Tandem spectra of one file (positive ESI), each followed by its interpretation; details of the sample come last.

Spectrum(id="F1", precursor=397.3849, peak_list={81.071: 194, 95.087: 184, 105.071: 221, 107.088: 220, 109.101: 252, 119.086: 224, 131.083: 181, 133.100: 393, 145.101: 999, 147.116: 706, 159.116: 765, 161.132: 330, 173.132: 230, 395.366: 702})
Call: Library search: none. Ranked ion formulas (unconfirmed): C29H49+ (63% of fragment height). Low-mass fragments fit 173.132 C13H17+, 161.132 C12H17+, 145.101 C11H13+, 119.086 C9H11+, 109.101 C8H13+, 105.071 C8H9+. It comes off at 9.8 min.

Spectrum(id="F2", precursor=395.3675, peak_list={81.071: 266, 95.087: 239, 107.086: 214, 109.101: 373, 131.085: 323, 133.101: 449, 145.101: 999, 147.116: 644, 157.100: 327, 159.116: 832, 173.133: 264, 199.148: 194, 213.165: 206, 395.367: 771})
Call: Best ion formula, uncertain: C29H47+. Class: Steroids and steroid derivatives. Confidence 0.88. It comes off at 9.8 min.
Possible structures (probability): Ikshusterol, CCC(CCC(C)C1CCC2C3C(O)C=C4CC(O)CCC4(C)C3CCC12C)C(C)C as [M+H-2H2O]+ (0.19) | Stigmast-4-ene-3,6-diol, CCC(CCC(C)C1CCC2C3CC(O)C4=CC(O)CCC4(C)C3CCC12C)C(C)C as [M+H-2H2O]+ (0.04) | CCC(CCC(C)C1CCC2C3C=CC4=CC=CCC4(C)C3CCC12C)C(C)C as [M+H]+ (0.04) | none of these (0.73)
Annotated peaks: 81.071 = C6H9+ | 95.087 = C7H11+ | 107.086 = C8H11+ | 109.101 = C8H13+ | 131.085 = C10H11+ | 133.101 = C10H13+ | 145.101 = C11H13+ | 147.116 = C11H15+ | 159.116 = C12H15+ | 173.133 = C13H17+ | 199.148 = C15H19+ | 213.165 = C16H21+ | 395.367 = C29H47+ precursor

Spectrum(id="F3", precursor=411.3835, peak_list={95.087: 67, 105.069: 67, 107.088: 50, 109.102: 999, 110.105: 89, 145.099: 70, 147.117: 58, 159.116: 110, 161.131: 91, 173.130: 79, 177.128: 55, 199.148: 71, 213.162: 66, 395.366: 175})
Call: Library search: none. Ranked ion formulas (unconfirmed): C26H51O3+ (45% of fragment height). If right, neutral C26H50O3, [M+H]+. Assuming C26H51O3+: assigned ions: 177.128 C12H17O+, 147.117 C11H15+, 109.102 C8H13+, 105.069 C8H9+, 95.087 C7H11+. It comes off at 9.8 min.

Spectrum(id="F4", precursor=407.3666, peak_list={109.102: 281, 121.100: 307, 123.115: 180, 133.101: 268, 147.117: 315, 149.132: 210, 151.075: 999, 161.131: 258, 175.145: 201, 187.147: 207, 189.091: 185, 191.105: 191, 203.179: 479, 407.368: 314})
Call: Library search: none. No confident formula. Low-mass fragments fit 149.132 C11H17+, 147.117 C11H15+, 133.101 C10H13+, 109.102 C8H13+. It comes off at 9.9 min.

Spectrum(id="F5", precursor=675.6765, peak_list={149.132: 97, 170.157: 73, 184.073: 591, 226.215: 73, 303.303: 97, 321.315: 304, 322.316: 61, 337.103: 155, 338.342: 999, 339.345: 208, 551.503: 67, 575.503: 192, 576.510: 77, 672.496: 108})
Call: Possibly a dimer of the ion at 338.342. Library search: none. No confident formula. It comes off at 9.8 min.

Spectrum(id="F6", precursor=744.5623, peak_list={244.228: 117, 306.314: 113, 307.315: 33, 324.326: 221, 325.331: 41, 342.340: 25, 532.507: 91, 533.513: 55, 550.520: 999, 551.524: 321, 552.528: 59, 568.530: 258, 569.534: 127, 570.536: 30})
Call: C41H78NO10+; most likely C41H77NO10 as [M+H]+. No structure assigned. Class: Sphingolipids. Confidence 0.88. It comes off at 10.0 min.
Possible structures for C41H77NO10 [M+H]+ (probability): CCCCCCCCCCCCC(O)C(=O)NC(COC1OC(C(=O)O)C(O)C(O)C1O)C(O)CCCCCCCCCC1CC1CCCCCC (0.30) | CCCCCCCCCCCCC(O)C(=O)NC(COC1OC(C(=O)O)C(O)C(O)C1O)C(O)CCCCCCCCCC1(CCCCCC)CC1 (0.04) | none of these (0.66)
Annotated peaks: 244.228 = C14H30NO2+ | 324.326 = C21H42NO+ | 532.507 = C35H66NO2+ | 550.520 = C35H68NO3+ | 568.530 = C35H70NO4+

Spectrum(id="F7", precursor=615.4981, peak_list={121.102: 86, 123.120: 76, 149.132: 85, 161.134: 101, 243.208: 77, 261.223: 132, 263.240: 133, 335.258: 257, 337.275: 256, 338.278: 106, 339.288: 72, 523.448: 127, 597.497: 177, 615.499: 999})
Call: C39H67O5+; most likely C39H66O5 as [M+H]+. No structure assigned. It comes off at 10.5 min.

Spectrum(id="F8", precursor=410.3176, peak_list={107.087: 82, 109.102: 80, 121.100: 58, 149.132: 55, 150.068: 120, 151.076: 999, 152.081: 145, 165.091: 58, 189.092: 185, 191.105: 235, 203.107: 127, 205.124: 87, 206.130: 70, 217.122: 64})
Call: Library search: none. No confident formula. Low-mass fragments fit 109.102 C8H13+. It comes off at 9.9 min.

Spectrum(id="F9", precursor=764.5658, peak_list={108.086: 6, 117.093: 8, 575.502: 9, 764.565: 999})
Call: The ion is C42H79NNaO9+. This ion alone may not settle the call. It comes off at 10.5 min.

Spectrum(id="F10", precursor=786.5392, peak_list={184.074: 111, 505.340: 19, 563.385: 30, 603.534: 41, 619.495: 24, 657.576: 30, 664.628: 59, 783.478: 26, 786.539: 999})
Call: Best ion formula, uncertain: C46H77NO7P+. This scan alone may not settle the call. Confidence 0.66. It comes off at 10.1 min.
Possible structures for C46H76NO7P [M+H]+ (probability): C[N+](C)(C)CCOP(=O)([O-])OCC(COC(=O)CCCCCC1CCC2C(C1)C1C3CCC3C21)OCCCCCCCCC1CCC2C(C1)C1C3C=CC3C21 (in silico) (0.05) | C[N+](C)(C)CCOP(=O)([O-])OCC(COC(=O)CCCCCC1CC2C1C1C3C4CCC4C3C21)OCCCCCCCCC1CCC2C(C1)C1C3CCC3C21 (0.05) | none of these (0.90)
Annotated peaks: 184.074 = C5H15NO4P+ | 563.385 = C33H56O5P+ | 603.534 = C39H71O4+ | 786.539 = C46H77NO7P+ precursor

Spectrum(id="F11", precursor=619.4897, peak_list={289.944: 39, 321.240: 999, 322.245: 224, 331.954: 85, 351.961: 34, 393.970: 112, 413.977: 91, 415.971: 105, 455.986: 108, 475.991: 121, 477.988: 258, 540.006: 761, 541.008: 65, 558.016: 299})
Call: The ion is C36H68NaO6+. Some main peaks are unassigned, so the spectrum may be mixed. It comes off at 8.0 min.

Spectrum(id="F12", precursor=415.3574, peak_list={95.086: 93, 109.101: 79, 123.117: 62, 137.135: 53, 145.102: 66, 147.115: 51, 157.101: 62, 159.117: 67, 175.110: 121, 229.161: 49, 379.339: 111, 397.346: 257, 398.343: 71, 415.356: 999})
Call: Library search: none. No confident formula. Losses from the precursor: H2O to 397.346. Low-mass fragments fit 159.117 C12H15+, 157.101 C12H13+, 145.102 C11H13+, 123.117 C9H15+, 109.101 C8H13+, 95.086 C7H11+. It comes off at 9.7 min.

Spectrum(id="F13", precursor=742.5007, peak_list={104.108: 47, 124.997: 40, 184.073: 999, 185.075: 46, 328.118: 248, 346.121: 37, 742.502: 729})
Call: Best ion formula, uncertain: C40H73NO9P+. Class: Glycerophospholipids. This scan alone may not settle the call. Confidence 0.71. It comes off at 8.7 min.
Possible structures for C40H72NO9P [M+H]+ (probability): CCCCC=CCCCCCCCC(=O)OCC(COP(=O)(O)OCCNC(=O)CCCCCCCC=CCC=CCCCCC)OC(=O)CC (0.05) | CCCCC=CCCCCCCCC(=O)OC(COC(=O)CC)COP(=O)(O)OCCNC(=O)CCCCCCCC=CCC=CCCCCC (0.05) | none of these (0.90)
Annotated peaks: 104.108 = C5H14NO+ | 184.073 = C5H15NO4P+ | 742.502 = C40H73NO9P+ precursor

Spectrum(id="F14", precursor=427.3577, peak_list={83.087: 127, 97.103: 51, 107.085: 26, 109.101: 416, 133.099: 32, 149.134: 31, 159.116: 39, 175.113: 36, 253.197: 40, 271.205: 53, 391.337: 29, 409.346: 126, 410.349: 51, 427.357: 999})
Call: C29H47O2+; most likely C29H46O2 as [M+H]+. No structure assigned. Confidence 0.76. It comes off at 9.8 min.
Annotated peaks: 83.087 = C6H11+ | 107.085 = C8H11+ | 109.101 = C8H13+ | 175.113 = C12H15O+ | 253.197 = C19H25+ | 271.205 = C19H27O+ | 391.337 = C29H43+ (2 H2O lost) | 409.346 = C29H45O+ (H2O lost) | 427.357 = C29H47O2+ precursor

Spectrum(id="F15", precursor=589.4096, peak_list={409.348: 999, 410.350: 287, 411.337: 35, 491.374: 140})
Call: Best ion formula, uncertain: C35H57O7+. Confidence 0.74. It comes off at 8.4 min.
Annotated peaks: 409.348 = C29H45O+ | 491.374 = C30H51O5+ (C5H6O2 lost)

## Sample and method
Source given for the study: food metagenome
Mass spectrometer: maXis
Preparation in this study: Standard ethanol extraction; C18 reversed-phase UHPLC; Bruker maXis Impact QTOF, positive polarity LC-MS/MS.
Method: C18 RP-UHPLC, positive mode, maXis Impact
Material: brown rice
Extract: ethanol
Project: GFOP - Food - Plate11 grain nut
Keywords: Global FoodOmics, GFOP, food, grain, nut, metabolome
